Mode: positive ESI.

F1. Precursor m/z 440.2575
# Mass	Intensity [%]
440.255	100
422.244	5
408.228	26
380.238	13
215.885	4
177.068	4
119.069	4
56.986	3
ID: Tentative composition C25H34N3O4+. Estimated probability 0.68. It comes off at 3838 s.
Peaks:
- 408.228: C24H30N3O3+
- 422.244: C25H32N3O3+
- 440.255: C25H34N3O4+ (precursor)
Chance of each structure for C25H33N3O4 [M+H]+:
- Rubrumline B, C=CC(C)(C)c1[nH]c2ccc(CC(O)C(C)(C)OC)cc2c1C=C1NC(=O)C(C)NC1=O, p=0.07
- Rubrumazine A, C=CC(C)(C)c1[nH]c2c(CC(O)C(C)(C)OC)cccc2c1C=C1NC(=O)C(C)NC1=O, p=0.05
- something else, p=0.88

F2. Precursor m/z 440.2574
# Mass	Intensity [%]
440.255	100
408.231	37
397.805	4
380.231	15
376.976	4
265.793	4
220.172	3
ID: Tentative composition C25H34N3O4+. Estimated probability 0.71. It comes off at 3839 s.
Peaks:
- 408.231: C24H30N3O3+
- 440.255: C25H34N3O4+ (precursor)
Chance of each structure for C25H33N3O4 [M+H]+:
- COC1CN(C)C(=O)c2cc(NC(=O)Cc3ccccc3)ccc2OCC(C)NCC1C, p=0.11
- Rubrumline B, C=CC(C)(C)c1[nH]c2ccc(CC(O)C(C)(C)OC)cc2c1C=C1NC(=O)C(C)NC1=O, p=0.04
- COC1CN(C)C(=O)c2cc(NC(=O)c3ccccc3)ccc2OCC(C)N(C)CC1C, p=0.03
- something else, p=0.82

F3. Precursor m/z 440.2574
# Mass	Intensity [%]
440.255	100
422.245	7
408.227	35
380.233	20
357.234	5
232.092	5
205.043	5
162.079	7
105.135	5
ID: Tentative composition C25H34N3O4+. Estimated probability 0.75. It comes off at 3841 s.
Peaks:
- 162.079: C9H10N2O+•
- 380.233: C23H30N3O2+
- 408.227: C24H30N3O3+
- 422.245: C25H32N3O3+
- 440.255: C25H34N3O4+ (precursor)
Chance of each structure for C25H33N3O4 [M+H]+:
- Rubrumline B, C=CC(C)(C)c1[nH]c2ccc(CC(O)C(C)(C)OC)cc2c1C=C1NC(=O)C(C)NC1=O, p=0.10
- Rubrumazine A, C=CC(C)(C)c1[nH]c2c(CC(O)C(C)(C)OC)cccc2c1C=C1NC(=O)C(C)NC1=O, p=0.04
- something else, p=0.86

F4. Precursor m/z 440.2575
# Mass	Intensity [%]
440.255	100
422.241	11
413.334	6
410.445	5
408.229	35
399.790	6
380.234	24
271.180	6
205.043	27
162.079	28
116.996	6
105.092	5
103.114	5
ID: Tentative composition C25H34N3O4+. Estimated probability 0.75. It comes off at 3844 s.
Peaks:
- 105.092: C5H13O2+
- 162.079: C9H10N2O+•
- 271.180: C17H23N2O+
- 380.234: C23H30N3O2+
- 408.229: C24H30N3O3+
- 440.255: C25H34N3O4+ (precursor)
Chance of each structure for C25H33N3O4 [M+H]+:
- Rubrumline B, C=CC(C)(C)c1[nH]c2ccc(CC(O)C(C)(C)OC)cc2c1C=C1NC(=O)C(C)NC1=O, p=0.10
- Rubrumazine A, C=CC(C)(C)c1[nH]c2c(CC(O)C(C)(C)OC)cccc2c1C=C1NC(=O)C(C)NC1=O, p=0.04
- something else, p=0.86

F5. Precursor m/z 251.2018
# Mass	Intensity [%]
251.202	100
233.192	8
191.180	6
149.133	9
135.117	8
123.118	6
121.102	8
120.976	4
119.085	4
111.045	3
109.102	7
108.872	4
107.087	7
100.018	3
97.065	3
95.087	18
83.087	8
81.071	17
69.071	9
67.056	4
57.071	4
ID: C16H27O2+; most likely C16H26O2 as [M+H]+. No structure assigned. Estimated probability 0.79. It comes off at 3848 s.
Peaks:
- 57.071: C4H9+
- 69.071: C5H9+
- 81.071: C6H9+
- 83.087: C6H11+
- 95.087: C7H11+
- 97.065: C6H9O+
- 107.087: C8H11+
- 109.102: C8H13+
- 111.045: C6H7O2+
- 119.085: C9H11+
- 121.102: C9H13+
- 123.118: C9H15+
- 135.117: C10H15+
- 149.133: C11H17+
- 191.180: C14H23+
- 251.202: C16H27O2+ (precursor)
Chance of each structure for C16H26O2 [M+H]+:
- Sclareolide, CC1(C)CCCC2(C)C1CCC1(C)OC(=O)CC12, p=0.43
- 3E,8Z,11Z-Tetradecatrienyl acetate, CCC=CCC=CCCCC=CCCOC(C)=O, p=0.03
- C=C1CCC2C(C)(C)CCCC2(C)C1CC(=O)O, p=0.03
- something else, p=0.51

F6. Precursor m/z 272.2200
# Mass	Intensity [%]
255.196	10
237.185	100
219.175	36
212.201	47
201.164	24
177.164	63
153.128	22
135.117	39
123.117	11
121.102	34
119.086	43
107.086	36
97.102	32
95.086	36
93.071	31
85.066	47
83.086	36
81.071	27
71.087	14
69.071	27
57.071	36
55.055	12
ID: Low-mass fragments fit 71.087 C5H11+, 69.071 C5H9+, 57.071 C4H9+, 55.055 C4H7+. It comes off at 3852 s.

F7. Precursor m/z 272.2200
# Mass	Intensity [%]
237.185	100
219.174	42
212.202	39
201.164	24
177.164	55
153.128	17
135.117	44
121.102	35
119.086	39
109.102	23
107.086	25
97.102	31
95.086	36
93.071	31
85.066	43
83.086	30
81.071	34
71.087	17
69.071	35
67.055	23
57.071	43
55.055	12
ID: Low-mass fragments fit 71.087 C5H11+, 69.071 C5H9+, 67.055 C5H7+, 57.071 C4H9+, 55.055 C4H7+. It comes off at 3854 s.

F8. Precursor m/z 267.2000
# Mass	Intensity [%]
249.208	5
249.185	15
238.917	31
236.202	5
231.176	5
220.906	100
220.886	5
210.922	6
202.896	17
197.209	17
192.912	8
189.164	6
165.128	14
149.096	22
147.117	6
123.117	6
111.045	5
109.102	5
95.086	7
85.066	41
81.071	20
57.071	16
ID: Low-mass fragments fit 57.071 C4H9+. It comes off at 3854 s.

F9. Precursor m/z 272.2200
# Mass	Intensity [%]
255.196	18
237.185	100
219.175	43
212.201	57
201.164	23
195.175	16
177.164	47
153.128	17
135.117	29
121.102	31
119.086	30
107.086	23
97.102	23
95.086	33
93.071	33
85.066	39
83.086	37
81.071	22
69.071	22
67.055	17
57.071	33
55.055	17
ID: Low-mass fragments fit 69.071 C5H9+, 67.055 C5H7+, 57.071 C4H9+, 55.055 C4H7+. It comes off at 3855 s.

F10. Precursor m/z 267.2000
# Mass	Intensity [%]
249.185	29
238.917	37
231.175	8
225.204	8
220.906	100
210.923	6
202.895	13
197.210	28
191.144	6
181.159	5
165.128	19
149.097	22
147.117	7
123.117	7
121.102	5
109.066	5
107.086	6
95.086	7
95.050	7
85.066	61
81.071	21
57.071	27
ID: Low-mass fragments fit 57.071 C4H9+. It comes off at 3855 s.

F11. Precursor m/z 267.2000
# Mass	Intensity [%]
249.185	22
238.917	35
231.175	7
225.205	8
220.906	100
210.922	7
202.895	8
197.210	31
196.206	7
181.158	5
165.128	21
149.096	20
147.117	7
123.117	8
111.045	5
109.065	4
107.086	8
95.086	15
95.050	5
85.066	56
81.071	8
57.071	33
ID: Low-mass fragments fit 57.071 C4H9+. It comes off at 3857 s.

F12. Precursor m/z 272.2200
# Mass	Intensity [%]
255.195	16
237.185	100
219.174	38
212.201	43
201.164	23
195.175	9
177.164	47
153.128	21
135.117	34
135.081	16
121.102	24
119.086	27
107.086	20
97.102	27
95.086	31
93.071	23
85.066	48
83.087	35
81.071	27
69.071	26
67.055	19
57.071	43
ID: Low-mass fragments fit 69.071 C5H9+, 67.055 C5H7+. It comes off at 3857 s.

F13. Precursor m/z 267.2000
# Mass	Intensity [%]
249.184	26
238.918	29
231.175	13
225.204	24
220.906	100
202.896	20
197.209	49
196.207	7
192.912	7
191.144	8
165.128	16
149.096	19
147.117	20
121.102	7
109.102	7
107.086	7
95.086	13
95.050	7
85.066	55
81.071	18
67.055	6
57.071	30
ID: Low-mass fragments fit 67.055 C5H7+. It comes off at 3858 s.

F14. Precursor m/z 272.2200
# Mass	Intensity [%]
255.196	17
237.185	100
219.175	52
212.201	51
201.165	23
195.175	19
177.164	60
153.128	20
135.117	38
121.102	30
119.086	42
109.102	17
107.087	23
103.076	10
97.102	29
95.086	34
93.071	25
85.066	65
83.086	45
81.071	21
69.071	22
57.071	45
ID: Low-mass fragments fit 57.071 C4H9+. It comes off at 3858 s.

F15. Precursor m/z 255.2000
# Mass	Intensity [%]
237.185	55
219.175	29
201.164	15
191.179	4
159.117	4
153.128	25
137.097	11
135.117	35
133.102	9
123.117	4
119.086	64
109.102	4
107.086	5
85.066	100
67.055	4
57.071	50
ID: Unassigned. It comes off at 3858 s.

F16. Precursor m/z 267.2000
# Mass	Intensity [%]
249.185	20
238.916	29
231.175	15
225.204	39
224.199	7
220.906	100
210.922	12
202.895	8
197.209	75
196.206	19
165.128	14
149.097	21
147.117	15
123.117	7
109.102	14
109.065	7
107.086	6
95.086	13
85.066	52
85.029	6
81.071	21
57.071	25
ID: Low-mass fragments fit 57.071 C4H9+. It comes off at 3860 s.

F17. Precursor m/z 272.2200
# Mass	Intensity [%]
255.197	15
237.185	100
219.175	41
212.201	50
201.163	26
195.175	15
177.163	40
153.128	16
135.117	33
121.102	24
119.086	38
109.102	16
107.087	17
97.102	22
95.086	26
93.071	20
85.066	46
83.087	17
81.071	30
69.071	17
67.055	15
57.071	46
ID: Low-mass fragments fit 57.071 C4H9+. It comes off at 3860 s.

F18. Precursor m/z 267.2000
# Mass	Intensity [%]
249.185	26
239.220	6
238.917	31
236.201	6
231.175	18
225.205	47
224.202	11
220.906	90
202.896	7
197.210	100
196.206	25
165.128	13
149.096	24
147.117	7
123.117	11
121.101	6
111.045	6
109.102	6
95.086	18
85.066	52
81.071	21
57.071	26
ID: Low-mass fragments fit 57.071 C4H9+. It comes off at 3861 s.

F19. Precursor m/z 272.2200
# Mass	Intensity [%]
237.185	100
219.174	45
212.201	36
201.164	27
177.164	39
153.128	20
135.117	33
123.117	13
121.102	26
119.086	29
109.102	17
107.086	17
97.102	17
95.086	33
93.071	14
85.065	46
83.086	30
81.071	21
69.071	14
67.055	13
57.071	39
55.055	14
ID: Low-mass fragments fit 69.071 C5H9+, 67.055 C5H7+, 55.055 C4H7+. It comes off at 3861 s.

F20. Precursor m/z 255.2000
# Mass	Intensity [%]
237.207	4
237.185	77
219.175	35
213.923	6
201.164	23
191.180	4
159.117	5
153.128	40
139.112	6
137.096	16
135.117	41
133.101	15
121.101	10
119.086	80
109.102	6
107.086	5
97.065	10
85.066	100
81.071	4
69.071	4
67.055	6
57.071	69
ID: Unknown. It comes off at 3861 s.

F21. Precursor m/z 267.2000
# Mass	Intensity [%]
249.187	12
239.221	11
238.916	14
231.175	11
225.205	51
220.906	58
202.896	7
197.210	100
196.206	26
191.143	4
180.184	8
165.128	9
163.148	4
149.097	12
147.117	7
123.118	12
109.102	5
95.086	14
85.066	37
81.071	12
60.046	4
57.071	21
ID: Not annotated. It comes off at 3863 s.

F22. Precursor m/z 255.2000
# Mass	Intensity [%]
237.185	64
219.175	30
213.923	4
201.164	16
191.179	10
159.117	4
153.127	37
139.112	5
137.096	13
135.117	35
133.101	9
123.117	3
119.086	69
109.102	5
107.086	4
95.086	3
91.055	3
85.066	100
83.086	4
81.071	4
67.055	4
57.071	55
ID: No annotation. It comes off at 3863 s.

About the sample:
Sample origin: Streptomyces coelicolor
MS platform: Diones UltiMate 3000
Preparation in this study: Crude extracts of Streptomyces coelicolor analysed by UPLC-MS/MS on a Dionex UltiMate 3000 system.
Study: Streptomyces data August 2019
Tags: Streptomyces
